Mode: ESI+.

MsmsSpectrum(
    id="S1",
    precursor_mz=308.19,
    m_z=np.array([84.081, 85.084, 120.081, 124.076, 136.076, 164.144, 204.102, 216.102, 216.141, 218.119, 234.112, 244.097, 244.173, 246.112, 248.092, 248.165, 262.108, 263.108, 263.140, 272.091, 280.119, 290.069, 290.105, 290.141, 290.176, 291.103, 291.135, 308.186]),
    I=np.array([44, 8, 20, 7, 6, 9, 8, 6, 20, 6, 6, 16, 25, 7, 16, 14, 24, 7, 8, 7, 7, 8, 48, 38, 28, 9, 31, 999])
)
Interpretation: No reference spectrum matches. No formula scored well. Fragments with one fitting formula: 164.144 C11H18N+, 120.081 C8H10N+, 84.081 C5H10N+. Retention 152 s.

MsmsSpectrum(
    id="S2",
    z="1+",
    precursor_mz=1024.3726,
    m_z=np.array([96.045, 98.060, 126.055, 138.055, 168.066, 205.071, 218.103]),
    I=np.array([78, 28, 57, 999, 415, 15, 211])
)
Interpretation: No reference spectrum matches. No formula scored well. Fragments with one fitting formula: 168.066 C8H10NO3+, 138.055 C7H8NO2+, 126.055 C6H8NO2+, 96.045 C5H6NO+. Retention 152 s.

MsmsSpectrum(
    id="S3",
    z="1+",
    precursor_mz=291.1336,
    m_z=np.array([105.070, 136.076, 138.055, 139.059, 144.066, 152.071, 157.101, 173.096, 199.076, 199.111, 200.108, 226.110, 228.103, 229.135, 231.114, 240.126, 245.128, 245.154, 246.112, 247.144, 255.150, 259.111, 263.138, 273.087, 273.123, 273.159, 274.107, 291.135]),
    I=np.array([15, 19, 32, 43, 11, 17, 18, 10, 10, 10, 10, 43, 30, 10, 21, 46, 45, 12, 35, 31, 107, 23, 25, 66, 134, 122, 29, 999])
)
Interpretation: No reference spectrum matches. No formula scored well. Fragments with one fitting formula: 152.071 C8H10NO2+, 144.066 C6H10NO3+, 138.055 C7H8NO2+, 136.076 C8H10NO+, 105.070 C8H9+. Retention 153 s.

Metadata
Source given for the study: environmental samples
Mass spectrometer: Q Exactive
Material: seawater dissolved organic matter
Extract: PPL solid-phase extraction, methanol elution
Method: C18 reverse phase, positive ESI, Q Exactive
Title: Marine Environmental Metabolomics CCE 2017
